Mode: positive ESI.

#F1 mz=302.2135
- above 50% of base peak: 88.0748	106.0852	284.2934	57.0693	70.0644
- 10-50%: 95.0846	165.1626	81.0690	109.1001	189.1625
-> Fragments with one fitting formula: 165.1626 C12H21+, 109.1001 C8H13+, 106.0852 C4H12NO2+, 95.0846 C7H11+, 88.0748 C4H10NO+, 81.0690 C6H9+, 70.0644 C4H8N+, 57.0693 C4H9+. Retention 12.4 min.

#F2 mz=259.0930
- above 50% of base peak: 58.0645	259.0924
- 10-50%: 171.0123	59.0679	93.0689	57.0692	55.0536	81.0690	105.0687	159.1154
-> C13H16NaO4+; most likely C13H16O4 as [M+Na]+. No structure assigned. Retention 12.4 min.
Fragment ions: 55.0536: C4H7+ | 57.0692: C4H9+ | 81.0690: C6H9+ | 93.0689: C7H9+ | 105.0687: C8H9+ | 259.0924: C13H16NaO4+ (precursor)

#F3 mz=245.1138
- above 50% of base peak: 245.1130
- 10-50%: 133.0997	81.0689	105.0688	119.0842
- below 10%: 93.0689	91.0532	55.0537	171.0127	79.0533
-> Fragments with one fitting formula: 133.0997 C10H13+, 119.0842 C9H11+, 105.0688 C8H9+, 93.0689 C7H9+, 91.0532 C7H7+, 81.0689 C6H9+, 79.0533 C6H7+, 55.0537 C4H7+. Retention 12.4 min.

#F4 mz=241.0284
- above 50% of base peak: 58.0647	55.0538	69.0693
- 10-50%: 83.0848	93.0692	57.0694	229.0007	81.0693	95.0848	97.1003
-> The ion is C12H10NaO2S+. Another ion of the same compound would help confirm this. Retention 12.4 min.

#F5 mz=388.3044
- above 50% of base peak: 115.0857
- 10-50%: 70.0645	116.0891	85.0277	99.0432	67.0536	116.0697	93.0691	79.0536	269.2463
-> The ion is C21H42NO5+. Another ion of the same compound would help confirm this. Retention 12.4 min.
Fragment ions: 67.0536: C5H7+ | 70.0645: C4H8N+ | 79.0536: C6H7+ | 85.0277: C4H5O2+ | 93.0691: C7H9+ | 99.0432: C5H7O2+ | 116.0697: C5H10NO2+ | 269.2463: C17H33O2+

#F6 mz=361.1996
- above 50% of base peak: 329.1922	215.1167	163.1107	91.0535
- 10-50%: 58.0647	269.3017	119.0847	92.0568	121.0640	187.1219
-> Fragments with one fitting formula: 163.1107 C11H15O+, 121.0640 C8H9O+, 119.0847 C9H11+, 91.0535 C7H7+, 58.0647 C3H8N+. Retention 12.4 min.

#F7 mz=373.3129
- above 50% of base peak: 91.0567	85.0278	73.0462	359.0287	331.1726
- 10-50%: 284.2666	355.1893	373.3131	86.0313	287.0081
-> Ion formula probably C21H42NO4+. The selected precursor is its M+1 isotope peak. Retention 12.4 min.

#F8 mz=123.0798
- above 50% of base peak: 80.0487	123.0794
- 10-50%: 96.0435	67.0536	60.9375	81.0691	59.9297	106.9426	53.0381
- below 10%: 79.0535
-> Ion formula probably C8H11O+. A better scan would help confirm this. Retention 12.4 min.

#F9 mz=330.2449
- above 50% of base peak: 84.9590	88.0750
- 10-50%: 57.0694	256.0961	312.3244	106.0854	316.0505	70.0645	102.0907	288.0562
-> Fragments with one fitting formula: 106.0854 C4H12NO2+, 102.0907 C5H12NO+, 88.0750 C4H10NO+, 70.0645 C4H8N+, 57.0694 C4H9+. Retention 12.4 min.

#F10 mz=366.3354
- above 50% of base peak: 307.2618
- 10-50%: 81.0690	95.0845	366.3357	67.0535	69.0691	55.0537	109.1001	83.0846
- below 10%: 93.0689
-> Tentatively the lipid FA 18:2 ester of choline (C23H44NO2, [M]+). Retention 12.4 min.
Fragment ions: 55.0537: C4H7+ | 67.0535: C5H7+ | 69.0691: C5H9+ | 81.0690: C6H9+ | 83.0846: C6H11+ | 93.0689: C7H9+ | 95.0845: C7H11+ | 109.1001: C8H13+ | 307.2618: C20H35O2+ (loss of C3H9N) | 366.3357: C23H44NO2+ (precursor)

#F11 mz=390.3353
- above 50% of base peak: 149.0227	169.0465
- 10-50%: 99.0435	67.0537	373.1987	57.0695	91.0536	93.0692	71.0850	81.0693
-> Ion formula probably C25H44NO2+. A better scan would help confirm this. Much of the strong signal is not assigned to this ion. Retention 12.4 min.

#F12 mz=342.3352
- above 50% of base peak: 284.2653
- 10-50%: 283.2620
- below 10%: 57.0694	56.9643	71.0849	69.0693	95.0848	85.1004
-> The ion is C21H44NO2+. Much of the strong signal is not assigned to this ion. Retention 12.5 min.

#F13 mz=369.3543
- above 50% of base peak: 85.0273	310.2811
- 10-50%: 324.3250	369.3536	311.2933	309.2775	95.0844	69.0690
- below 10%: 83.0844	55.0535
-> Ion formula probably C23H46NO2+. The selected precursor is its M+1 isotope peak. Retention 12.5 min.

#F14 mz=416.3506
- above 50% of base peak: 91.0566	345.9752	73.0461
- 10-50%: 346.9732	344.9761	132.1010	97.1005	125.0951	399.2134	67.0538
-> Ion formula probably C27H46NO2+. Much of the strong signal is not assigned to this ion. Retention 12.5 min.

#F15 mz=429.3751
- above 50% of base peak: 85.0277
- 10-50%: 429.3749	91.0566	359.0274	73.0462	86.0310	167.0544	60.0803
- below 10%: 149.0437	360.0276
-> Fragments with one fitting formula: 149.0437 C5H9O5+, 85.0277 C4H5O2+, 60.0803 C3H10N+. Retention 12.5 min.

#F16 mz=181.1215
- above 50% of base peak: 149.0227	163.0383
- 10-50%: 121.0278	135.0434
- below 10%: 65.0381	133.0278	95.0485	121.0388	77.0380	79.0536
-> The ion is C11H17O2+. A better scan would help confirm this. Much of the strong signal is not assigned to this ion. Retention 12.5 min.

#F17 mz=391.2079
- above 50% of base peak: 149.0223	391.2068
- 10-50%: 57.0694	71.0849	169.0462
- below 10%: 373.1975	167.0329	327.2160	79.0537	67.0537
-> C20H32NaO6+; most likely C20H32O6 as [M+Na]+. No structure assigned. A better scan would help confirm this. Retention 12.5 min.
Fragment ions: 57.0694: C4H9+ | 71.0849: C5H11+ | 149.0223: C8H5O3+ | 167.0329: C8H7O4+ | 169.0462: C6H10NaO4+ | 391.2068: C20H32NaO6+ (precursor)

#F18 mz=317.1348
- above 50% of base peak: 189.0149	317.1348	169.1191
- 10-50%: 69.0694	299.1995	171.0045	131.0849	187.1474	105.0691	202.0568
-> Tentatively Mono(2-ethyl-5-hydroxyhexyl)phthalate, CCC(CCC(C)O)COC(=O)c1ccccc1C(=O)O or a related isomer (C16H22O5, [M+Na]+). Retention 12.5 min.
Fragment ions: 69.0694: C5H9+ | 105.0691: C8H9+ | 131.0849: C10H11+ | 169.1191: C8H18NaO2+ | 187.1474: C14H19+ | 189.0149: C8H6NaO4+ | 317.1348: C16H22NaO5+ (precursor)
Ranked candidates for C16H22O5 [M+Na]+: Mono(2-ethyl-5-hydroxyhexyl)phthalate, CCC(CCC(C)O)COC(=O)c1ccccc1C(=O)O, p=0.22 | other, p=0.78

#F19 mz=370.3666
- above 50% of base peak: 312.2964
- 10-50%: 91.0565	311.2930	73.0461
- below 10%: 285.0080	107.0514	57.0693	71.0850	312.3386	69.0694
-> Ion formula probably C23H48NO2+. Much of the strong signal is not assigned to this ion. Retention 12.5 min.

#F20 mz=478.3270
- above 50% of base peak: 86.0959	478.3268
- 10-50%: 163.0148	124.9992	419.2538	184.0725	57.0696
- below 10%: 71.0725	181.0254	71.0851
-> Tentatively the lipid LPC 16:0 (C24H50NO7P, [M+H-H2O]+). Retention 12.5 min.
Fragment ions: 57.0696: C4H9+ | 71.0851: C5H11+ | 86.0959: C5H12N+ | 124.9992: C2H6O4P+ | 163.0148: C5H8O4P+ | 181.0254: C5H10O5P+ | 184.0725: C5H15NO4P+ | 419.2538: C21H40O6P+ (loss of C3H9N) | 478.3268: C24H49NO6P+ (precursor)

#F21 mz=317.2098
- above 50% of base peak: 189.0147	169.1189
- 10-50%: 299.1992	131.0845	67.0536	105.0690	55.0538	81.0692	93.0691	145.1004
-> The ion is C20H29O3+. Retention 12.5 min.
Fragment ions: 55.0538: C4H7+ | 67.0536: C5H7+ | 81.0692: C6H9+ | 93.0691: C7H9+ | 105.0690: C8H9+ | 131.0845: C10H11+ | 145.1004: C11H13+ | 299.1992: C20H27O2+ (loss of H2O)
Ranked candidates: 15-deoxy-PGJ2, CCCCCC=CC=C1C(=O)C=CC1CC=CCCCC(=O)O as [M+H]+, p=0.09 | prostaglandin J2, CCCCCC(O)C=CC1=C(C=CCCCCC(=O)O)CCC1=O as [M+H-H2O]+, p=0.09 | CCCCCC=CC=C1C(=O)CCC1C=CC(O)CCCC(=O)O as [M+H-H2O]+, p=0.08 | other, p=0.74

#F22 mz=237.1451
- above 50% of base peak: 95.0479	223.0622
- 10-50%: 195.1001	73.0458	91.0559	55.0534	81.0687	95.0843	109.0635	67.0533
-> Reads as siloxane background ion. A better scan would help confirm this. Retention 12.5 min.

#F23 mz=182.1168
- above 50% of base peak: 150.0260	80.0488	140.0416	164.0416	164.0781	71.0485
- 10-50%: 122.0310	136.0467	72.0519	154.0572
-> C10H16NO2+; most likely C10H15NO2 as [M+H]+. No structure assigned. Much of the strong signal is not assigned to this ion. Retention 12.5 min.

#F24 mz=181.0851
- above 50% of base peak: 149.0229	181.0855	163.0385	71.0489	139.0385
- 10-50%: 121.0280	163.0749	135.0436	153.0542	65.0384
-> The ion is C10H13O3+. Retention 12.5 min.
Fragment ions: 65.0384: C5H5+ | 71.0489: C4H7O+ | 121.0280: C7H5O2+ (loss of C3H8O) | 135.0436: C8H7O2+ (loss of C2H6O) | 139.0385: C7H7O3+ (loss of C3H6) | 153.0542: C8H9O3+ (loss of C2H4) | 163.0749: C10H11O2+ (loss of H2O) | 181.0855: C10H13O3+ (precursor)

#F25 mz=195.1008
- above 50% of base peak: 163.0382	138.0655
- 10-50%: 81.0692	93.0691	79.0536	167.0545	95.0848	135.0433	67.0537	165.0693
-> Ion formula probably C11H15O3+. Much of the strong signal is not assigned to this ion. Retention 12.5 min.

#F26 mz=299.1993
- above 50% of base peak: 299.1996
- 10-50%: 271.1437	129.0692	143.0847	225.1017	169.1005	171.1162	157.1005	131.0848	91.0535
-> The ion is C20H27O2+. Retention 12.5 min.
Fragment ions: 91.0535: C7H7+ | 129.0692: C10H9+ | 131.0848: C10H11+ | 143.0847: C11H11+ | 157.1005: C12H13+ | 169.1005: C13H13+ | 171.1162: C13H15+ | 299.1996: C20H27O2+ (precursor)

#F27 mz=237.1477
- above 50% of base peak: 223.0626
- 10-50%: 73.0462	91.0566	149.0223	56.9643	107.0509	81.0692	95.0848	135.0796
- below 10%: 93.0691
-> C14H21O3+; most likely C14H20O3 as [M+H]+. No structure assigned. Much of the strong signal is not assigned to this ion. Retention 12.6 min.

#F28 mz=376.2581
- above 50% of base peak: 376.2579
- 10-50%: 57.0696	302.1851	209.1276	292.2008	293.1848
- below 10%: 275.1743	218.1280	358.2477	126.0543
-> [M+H]+ of C21H33N3O3, probably CC(C)(C)C(=O)Nc1cc(NC(=O)C(C)(C)C)cc(NC(=O)C(C)(C)C)c1. Retention 12.6 min.
Fragment ions: 57.0696: C4H9+ (*C(C)(C)C) | 126.0543: C6H8NO2+ | 209.1276: C11H17N2O2+ | 218.1280: C12H16N3O+ | 275.1743: C16H23N2O2+ (*c1cc(NC(=O)C(C)(C)C)cc(NC(=O)C(C)(C)C)c1) | 376.2579: C21H34N3O3+ (precursor)
Ranked candidates for C21H33N3O3 [M+H]+: CC(C)(C)C(=O)Nc1cc(NC(=O)C(C)(C)C)cc(NC(=O)C(C)(C)C)c1, p=0.75 | other, p=0.25

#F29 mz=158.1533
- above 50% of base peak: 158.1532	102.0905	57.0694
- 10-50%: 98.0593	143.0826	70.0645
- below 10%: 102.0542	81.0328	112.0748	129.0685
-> C9H20NO+; most likely C9H19NO as [M+H]+. No structure assigned. Retention 12.6 min.
Fragment ions: 57.0694: C4H9+ | 70.0645: C4H8N+ (loss of C5H12O) | 102.0905: C5H12NO+ (loss of C4H8) | 158.1532: C9H20NO+ (precursor)

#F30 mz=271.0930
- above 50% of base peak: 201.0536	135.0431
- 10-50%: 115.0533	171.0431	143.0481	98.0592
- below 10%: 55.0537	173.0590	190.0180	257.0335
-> Ion formula probably C14H16NaO4+. Another ion of the same compound would help confirm this. Retention 12.6 min.
Fragment ions: 55.0537: C4H7+ | 115.0533: C9H7+ | 135.0431: C8H7O2+ | 143.0481: C10H7O+ | 171.0431: C11H7O2+ | 173.0590: C11H9O2+ (loss of C3H7NaO2) | 201.0536: C12H9O3+ (loss of C2H7NaO)

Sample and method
Organism: Homo sapiens
Acquired on: Orbitrap Fusion Lumos
Extract: cold ethanol protein precipitation
Group: suite 3 material A
Method: C18 HSS T3, positive mode
Material: plasma (NIST RM 8231 suite)
Data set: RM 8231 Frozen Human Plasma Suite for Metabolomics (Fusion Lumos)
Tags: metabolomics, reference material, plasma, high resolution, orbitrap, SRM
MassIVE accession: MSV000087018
